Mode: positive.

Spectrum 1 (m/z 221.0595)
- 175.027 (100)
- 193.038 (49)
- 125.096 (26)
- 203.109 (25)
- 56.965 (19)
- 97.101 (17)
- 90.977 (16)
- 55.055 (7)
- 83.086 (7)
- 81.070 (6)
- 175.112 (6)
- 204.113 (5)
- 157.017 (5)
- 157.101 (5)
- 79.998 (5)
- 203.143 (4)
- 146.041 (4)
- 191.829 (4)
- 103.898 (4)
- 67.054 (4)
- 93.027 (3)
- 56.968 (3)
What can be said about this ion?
Fragments with one fitting formula: 83.086 C6H11+, 81.070 C6H9+, 55.055 C4H7+. No confident formula. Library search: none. Observed at 3.2 min.

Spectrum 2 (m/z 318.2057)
- 300.195 (100) C19H26NO2+ loss of H2O
- 318.206 (77) precursor
- 133.065 (25) C9H9O+ loss of C10H19NO2
- 107.049 (21) C7H7O+
- 148.076 (17) C9H10NO+ loss of C10H18O2
- 283.106 (16)
- 166.086 (16) C9H12NO2+ loss of C10H16O
- 281.116 (15)
- 282.120 (13)
- 301.199 (11)
- 187.075 (10) C12H11O2+ loss of C7H17NO
- 255.113 (10)
- 241.098 (10)
- 194.081 (9) C10H12NO3+ loss of C9H16
- 134.068 (9)
- 263.106 (7)
- 256.096 (6)
- 145.065 (5) C10H9O+ loss of C9H19NO2
- 273.159 (5)
- 108.052 (5)
- 299.125 (5)
- 302.102 (5)
Identity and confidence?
Best ion formula, uncertain: C19H28NO3+. Confidence 0.62. Observed at 3.2 min.

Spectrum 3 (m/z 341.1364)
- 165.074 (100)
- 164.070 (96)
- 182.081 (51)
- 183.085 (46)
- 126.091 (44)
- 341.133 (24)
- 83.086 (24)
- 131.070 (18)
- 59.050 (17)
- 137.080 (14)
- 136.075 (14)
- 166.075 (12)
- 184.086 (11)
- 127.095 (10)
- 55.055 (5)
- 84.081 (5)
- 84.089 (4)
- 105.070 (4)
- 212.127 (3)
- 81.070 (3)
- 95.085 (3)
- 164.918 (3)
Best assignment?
Fragments with one fitting formula: 131.070 C6H11O3+, 126.091 C7H12NO+, 83.086 C6H11+, 59.050 C3H7O+. No confident formula. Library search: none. Observed at 3.4 min.

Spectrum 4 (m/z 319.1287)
- 166.086 (100) C9H12NO2+ loss of C7H7NO3
- 148.076 (99) C9H10NO+ loss of C7H9NO4
- 194.081 (64) C10H12NO3+ loss of C6H7NO2
- 273.159 (27)
- 301.154 (15)
- 256.096 (5) C15H14NO3+ loss of CH5NO2
- 231.150 (5) C14H19N2O+ loss of C2O4
- 124.076 (5) C7H10NO+ loss of C9H9NO4
- 291.170 (5)
- 259.143 (5)
- 149.082 (4)
- 176.071 (4) C10H10NO2+ loss of C6H9NO3
- 167.090 (4)
- 302.101 (4)
Which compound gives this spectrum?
Best ion formula, uncertain: C16H19N2O5+. Confidence 0.59. Observed at 3.5 min.

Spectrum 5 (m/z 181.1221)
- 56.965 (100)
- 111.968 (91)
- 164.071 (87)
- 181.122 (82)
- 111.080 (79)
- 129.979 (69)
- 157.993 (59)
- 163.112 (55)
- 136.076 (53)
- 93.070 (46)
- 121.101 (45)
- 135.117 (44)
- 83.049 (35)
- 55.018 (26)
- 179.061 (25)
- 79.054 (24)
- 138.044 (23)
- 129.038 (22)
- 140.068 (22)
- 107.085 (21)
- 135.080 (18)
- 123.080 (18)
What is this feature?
Ion formula C11H17O2+; adduct and structure open. Observed at 3.5 min.

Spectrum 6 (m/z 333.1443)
- 255.113 (100) C15H15N2O2+ loss of C2H6O3
- 301.118 (45) C16H17N2O4+ loss of CH4O
- 269.189 (24)
- 315.196 (21)
- 105.070 (19) C8H9+
- 95.085 (19) C7H11+
- 81.070 (18) C6H9+
- 283.108 (18) C16H15N2O3+ loss of CH6O2
- 145.101 (17) C11H13+ loss of C6H8N2O5
- 287.199 (16)
- 107.086 (15) C8H11+
- 147.116 (14) C11H15+ loss of C6H6N2O5
- 130.066 (13) C9H8N+
- 93.070 (13) C7H9+
- 315.231 (13)
- 119.085 (9) C9H11+
- 227.119 (8) C14H15N2O+ loss of C3H6O4
- 297.184 (8)
- 157.101 (7) C12H13+ loss of C5H8N2O5
- 109.101 (7) C8H13+
- 159.117 (7) C12H15+ loss of C5H6N2O5
- 147.080 (7) C10H11O+ loss of C7H10N2O4
Best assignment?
Likely formula C17H20N2O5 ([M+H]+, ion C17H21N2O5+). A better scan would help confirm this. Confidence 0.72. Observed at 3.5 min.

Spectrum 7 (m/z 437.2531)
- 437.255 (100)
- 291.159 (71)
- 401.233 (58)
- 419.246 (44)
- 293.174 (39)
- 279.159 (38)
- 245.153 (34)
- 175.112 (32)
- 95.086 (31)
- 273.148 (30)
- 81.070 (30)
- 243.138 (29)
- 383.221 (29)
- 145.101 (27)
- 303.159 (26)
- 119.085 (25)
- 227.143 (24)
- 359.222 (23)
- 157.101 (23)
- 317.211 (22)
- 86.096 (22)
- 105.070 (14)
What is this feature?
Losses from the precursor: 2 H2O to 401.233, 3 H2O to 383.221. Fragments with one fitting formula: 157.101 C12H13+, 145.101 C11H13+, 119.085 C9H11+, 105.070 C8H9+, 95.086 C7H11+, 86.096 C5H12N+, 81.070 C6H9+. Formula candidates: C25H33N4O3+ (100% of fragment height). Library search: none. Observed at 3.5 min.

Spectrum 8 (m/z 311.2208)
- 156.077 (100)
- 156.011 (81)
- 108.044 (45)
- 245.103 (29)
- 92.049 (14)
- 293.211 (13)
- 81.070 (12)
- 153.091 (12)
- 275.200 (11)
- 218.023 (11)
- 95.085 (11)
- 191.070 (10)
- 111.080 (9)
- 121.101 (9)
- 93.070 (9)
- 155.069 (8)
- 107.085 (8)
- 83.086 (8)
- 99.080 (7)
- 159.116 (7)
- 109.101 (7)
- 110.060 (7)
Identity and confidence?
Ion formula C18H31O4+; adduct and structure open. Another ion of the same compound would help confirm this. Observed at 3.5 min.

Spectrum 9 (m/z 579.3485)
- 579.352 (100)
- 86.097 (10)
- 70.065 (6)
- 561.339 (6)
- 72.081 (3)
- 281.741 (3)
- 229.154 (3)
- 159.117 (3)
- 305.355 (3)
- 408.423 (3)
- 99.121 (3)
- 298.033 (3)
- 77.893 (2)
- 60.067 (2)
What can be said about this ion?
Losses from the precursor: H2O to 561.339. Fragments with one fitting formula: 159.117 C12H15+, 86.097 C5H12N+, 72.081 C4H10N+, 70.065 C4H8N+. Formula candidates: C27H51N2O11+ (61% of fragment height). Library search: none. Observed at 3.7 min.

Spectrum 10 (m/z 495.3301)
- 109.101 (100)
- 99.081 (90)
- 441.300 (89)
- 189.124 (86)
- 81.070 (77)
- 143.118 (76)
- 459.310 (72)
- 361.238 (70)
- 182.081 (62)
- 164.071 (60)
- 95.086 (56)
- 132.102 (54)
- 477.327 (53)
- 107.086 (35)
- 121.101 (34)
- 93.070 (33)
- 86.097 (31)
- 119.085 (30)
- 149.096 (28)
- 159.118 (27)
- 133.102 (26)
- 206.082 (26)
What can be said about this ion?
Losses from the precursor: 2 H2O to 459.310, 3 H2O to 441.300. Fragments with one fitting formula: 149.096 C10H13O+, 143.118 C7H15N2O+, 133.102 C10H13+, 121.101 C9H13+, 119.085 C9H11+, 109.101 C8H13+, 107.086 C8H11+, 99.081 C6H11O+, 95.086 C7H11+, 93.070 C7H9+, 86.097 C5H12N+, 81.070 C6H9+. No confident formula. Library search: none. Observed at 3.7 min.

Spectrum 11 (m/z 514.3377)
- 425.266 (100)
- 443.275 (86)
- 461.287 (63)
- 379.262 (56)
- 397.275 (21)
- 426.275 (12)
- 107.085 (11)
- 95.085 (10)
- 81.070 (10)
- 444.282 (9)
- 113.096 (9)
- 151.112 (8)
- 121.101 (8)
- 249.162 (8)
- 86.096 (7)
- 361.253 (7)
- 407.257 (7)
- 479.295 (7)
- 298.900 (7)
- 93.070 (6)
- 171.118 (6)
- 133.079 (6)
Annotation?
Likely formula C27H44O8 ([M+NH4]+, ion C27H48NO8+). Observed at 3.7 min.

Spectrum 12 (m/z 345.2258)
- 195.102 (100)
- 291.194 (80) C18H27O3+ loss of 3 H2O
- 177.091 (80) C11H13O2+ loss of C7H20O4
- 149.096 (55) C10H13O+ loss of C8H20O5
- 245.189 (40) C17H25O+ loss of CH8O5
- 273.185 (38) C18H25O2+ loss of H8O4
- 95.086 (37) C7H11+
- 99.080 (33) C6H11O+
- 121.101 (32) C9H13+
- 81.070 (29) C6H9+
- 93.070 (27) C7H9+
- 60.045 (26)
- 165.091 (26) C10H13O2+ loss of C8H20O4
- 107.086 (25) C8H11+
- 131.085 (25) C10H11+
- 137.096 (16) C9H13O+
- 97.065 (15) C6H9O+
- 79.054 (15) C6H7+
- 133.101 (15) C10H13+
- 202.084 (15)
- 327.157 (14)
- 126.091 (14)
What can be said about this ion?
Likely formula C18H32O6 ([M+H]+, ion C18H33O6+). Confidence 0.92. Observed at 3.8 min.

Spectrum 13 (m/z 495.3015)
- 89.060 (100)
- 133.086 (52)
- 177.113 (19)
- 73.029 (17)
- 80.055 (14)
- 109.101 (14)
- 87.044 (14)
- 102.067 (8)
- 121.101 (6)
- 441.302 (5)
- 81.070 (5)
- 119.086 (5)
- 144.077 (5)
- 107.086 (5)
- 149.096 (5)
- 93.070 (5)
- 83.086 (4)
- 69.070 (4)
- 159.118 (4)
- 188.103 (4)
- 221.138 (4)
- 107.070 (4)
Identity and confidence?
Fragments with one fitting formula: 121.101 C9H13+, 119.086 C9H11+, 109.101 C8H13+, 89.060 C4H9O2+, 87.044 C4H7O2+, 81.070 C6H9+, 73.029 C3H5O2+. Formula candidates: C21H43N4O9+ (88% of fragment height). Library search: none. Observed at 3.9 min.

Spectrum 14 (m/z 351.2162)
- 315.231 (100)
- 297.220 (89)
- 147.117 (64) C11H15+
- 333.242 (62)
- 107.085 (49) C8H11+
- 279.210 (43)
- 133.101 (43) C10H13+
- 159.117 (41) C12H15+ loss of C8H16O5
- 121.101 (38) C9H13+
- 95.085 (34) C7H11+
- 93.070 (34) C7H9+
- 81.070 (33) C6H9+
- 135.117 (33) C10H15+
- 119.085 (30) C9H11+
- 145.101 (30) C11H13+
- 109.101 (30) C8H13+
- 105.070 (28) C8H9+
- 351.216 (27) precursor
- 151.112 (25) C10H15O+
- 333.205 (24) C20H29O4+ loss of H2O
- 269.189 (24) C19H25O+ loss of CH6O4
- 173.132 (23) C13H17+ loss of C7H14O5
Identity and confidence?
Ion formula C20H31O5+; adduct and structure open. Another ion of the same compound would help confirm this. Confidence 0.97. Observed at 4.0 min.

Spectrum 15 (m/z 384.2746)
- 367.226 (100)
- 331.229 (89)
- 313.216 (88) C21H29O2+ loss of H9NO3
- 121.065 (77) C8H9O+
- 295.204 (68) C21H27O+ loss of H11NO4
- 85.065 (53) C5H9O+
- 173.097 (52) C12H13O+
- 171.117 (50) C13H15+
- 349.209 (49)
- 95.085 (40) C7H11+
- 266.211 (39) C16H28NO2+ loss of C5H10O3
- 81.070 (37) C6H9+
- 93.070 (35) C7H9+
- 147.117 (34) C11H15+
- 145.101 (34) C11H13+
- 121.101 (33) C9H13+
- 109.101 (33) C8H13+
- 191.106 (30) C12H15O2+ loss of C9H23NO3
- 119.085 (29) C9H11+
- 157.101 (27) C12H13+
- 107.086 (27) C8H11+
- 185.132 (26) C14H17+ loss of C7H21NO5
What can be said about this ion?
Ion formula C21H38NO5+; adduct and structure open. Class: Steroids and steroid derivatives. Confidence 0.94. Observed at 4.3 min.

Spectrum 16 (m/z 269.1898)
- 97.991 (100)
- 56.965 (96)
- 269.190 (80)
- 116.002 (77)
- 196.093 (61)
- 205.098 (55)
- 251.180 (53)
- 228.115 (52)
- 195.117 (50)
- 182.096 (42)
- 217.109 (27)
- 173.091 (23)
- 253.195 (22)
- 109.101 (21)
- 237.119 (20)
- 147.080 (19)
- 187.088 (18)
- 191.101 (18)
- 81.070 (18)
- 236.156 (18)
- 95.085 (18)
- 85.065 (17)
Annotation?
Best ion formula, uncertain: C19H25O+. Much of the strong signal is not assigned to this ion. Observed at 4.4 min.

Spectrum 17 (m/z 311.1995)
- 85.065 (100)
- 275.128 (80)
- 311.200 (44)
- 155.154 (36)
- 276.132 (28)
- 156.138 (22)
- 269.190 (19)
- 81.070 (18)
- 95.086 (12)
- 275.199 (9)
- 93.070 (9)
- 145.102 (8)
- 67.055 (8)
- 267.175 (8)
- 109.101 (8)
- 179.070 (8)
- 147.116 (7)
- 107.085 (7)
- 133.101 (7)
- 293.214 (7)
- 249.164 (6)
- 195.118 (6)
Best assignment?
Best ion formula, uncertain: C21H27O2+. Observed at 4.4 min.

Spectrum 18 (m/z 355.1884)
- 337.177 (100) C20H26NaO3+ loss of H2O
- 81.070 (77) C6H9+
- 133.101 (64) C10H13+
- 213.164 (56) C16H21+ loss of C4H7NaO4
- 159.117 (54) C12H15+ loss of C8H13NaO4
- 107.086 (50) C8H11+
- 161.132 (44) C12H17+ loss of C8H11NaO4
- 179.107 (42) C11H15O2+ loss of C9H13NaO2
- 105.070 (42) C8H9+
- 119.086 (39) C9H11+
- 167.106 (37) C10H15O2+ loss of C10H13NaO2
- 93.070 (36) C7H9+
- 121.101 (35) C9H13+
- 145.101 (34) C11H13+
- 355.188 (34) precursor
- 131.086 (30) C10H11+
- 173.133 (25) C13H17+ loss of C7H11NaO4
- 95.086 (24) C7H11+
- 254.202 (23) C19H26+•
- 147.117 (23) C11H15+
- 337.251 (22)
- 255.211 (22)
What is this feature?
Likely formula C20H28O4 ([M+Na]+, ion C20H28NaO4+). Confidence 0.87. Observed at 4.5 min.

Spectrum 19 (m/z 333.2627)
- 81.070 (100) C6H9+
- 95.086 (86) C7H11+
- 279.232 (80) C18H31O2+ loss of 3 H2O
- 315.195 (52)
- 109.101 (48) C8H13+
- 67.055 (47) C5H7+
- 231.138 (46)
- 269.190 (44)
- 107.086 (44) C8H11+
- 121.101 (38) C9H13+
- 123.117 (34) C9H15+
- 147.117 (33) C11H15+ loss of C7H22O5
- 93.070 (30) C7H9+
- 135.117 (26) C10H15+ loss of C8H22O5
- 145.101 (25) C11H13+ loss of C7H24O5
- 149.132 (24) C11H17+ loss of C7H20O5
- 147.080 (24) C10H11O+ loss of C8H26O4
- 161.133 (23) C12H17+ loss of C6H20O5
- 287.201 (23)
- 119.086 (23) C9H11+
- 159.117 (22) C12H15+ loss of C6H22O5
- 277.143 (22)
What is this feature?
Likely formula C18H36O5 ([M+H]+, ion C18H37O5+). A better scan would help confirm this. Confidence 0.91. Observed at 4.5 min.

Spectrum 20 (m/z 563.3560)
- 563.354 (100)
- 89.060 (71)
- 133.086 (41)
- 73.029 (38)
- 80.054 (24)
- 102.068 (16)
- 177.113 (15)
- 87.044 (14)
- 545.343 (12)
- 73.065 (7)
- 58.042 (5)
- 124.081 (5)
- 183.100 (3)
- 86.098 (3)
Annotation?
Formula candidates: C30H52NaO8+ (83% of fragment height). The first would be C30H52O8 as [M+Na]+. Under C30H52NaO8+: peaks explained: 545.343 C30H50NaO7+, 183.100 C8H16NaO3+, 87.044 C4H7O2+, 73.065 C4H9O+, 73.029 C3H5O2+. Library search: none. Observed at 4.7 min.

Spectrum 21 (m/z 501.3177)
- 501.320 (100) precursor
- 483.317 (11)
- 95.086 (8) C7H11+
- 109.101 (4) C8H13+
- 107.086 (3) C8H11+
- 93.070 (2) C7H9+
- 69.071 (2) C5H9+
- 250.945 (2)
- 338.400 (2)
- 335.187 (2) C19H27O5+ loss of C9H19NaO
- 145.100 (2)
- 119.086 (2) C9H11+
- 177.846 (2)
Annotation?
Best ion formula, uncertain: C28H46NaO6+. A better scan would help confirm this. Confidence 0.69. Observed at 4.8 min.

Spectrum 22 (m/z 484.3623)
- 413.305 (100) C27H41O3+ loss of H9NO3
- 431.316 (43) C27H43O4+ loss of 2 H2O + NH3
- 95.085 (16) C7H11+
- 81.070 (13) C6H9+
- 107.086 (12) C8H11+
- 109.101 (11) C8H13+
- 395.294 (10) C27H39O2+ loss of H11NO4
- 105.070 (9) C8H9+
- 414.309 (9)
- 147.117 (6) C11H15+
- 119.086 (5) C9H11+
- 161.133 (5) C12H17+
- 199.148 (5) C15H19+
- 145.102 (5) C11H13+
- 173.133 (5) C13H17+
- 213.164 (5) C16H21+
- 227.178 (5) C17H23+
- 159.116 (5) C12H15+
- 185.133 (5)
- 125.096 (4)
- 133.101 (4)
- 131.085 (4)
Best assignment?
Likely formula C27H46O6 ([M+NH4]+, ion C27H50NO6+). Class: Steroids and steroid derivatives. Confidence 0.95. Observed at 4.8 min.
Structure candidates for C27H46O6 [M+NH4]+, most likely first: CC(CCC(O)C(C)C(=O)O)C1CCC2C3C(O)CC4CC(O)CCC4(C)C3CC(O)C12C, p=0.16 | CC(CCCC(CO)C(=O)O)C1CCC2C3C(O)CC4CC(O)CCC4(C)C3CC(O)C12C, p=0.15 | CC(CC(O)CC(C)C1CCC2C3C(O)CC4CC(O)CCC4(C)C3CC(O)C12C)C(=O)O, p=0.09 | CC(CCCC(C)C1CCC2C3C(O)C(O)C4CC(O)CCC4(C)C3CC(O)C12C)C(=O)O, p=0.04 | CC(CCC(O)C(C)C1CCC2C3C(O)CC4CC(O)CCC4(C)C3CC(O)C12C)C(=O)O, p=0.03 | something else, p=0.53

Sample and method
Source: Rattus norvegicus
Acquired on: maXis
Study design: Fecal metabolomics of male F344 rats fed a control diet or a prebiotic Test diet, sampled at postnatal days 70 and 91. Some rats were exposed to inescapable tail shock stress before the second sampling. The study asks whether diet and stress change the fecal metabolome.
Material: feces
Method: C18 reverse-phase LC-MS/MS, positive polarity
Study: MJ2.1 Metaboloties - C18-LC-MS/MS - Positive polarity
Tags: MJ2.1 metabolites
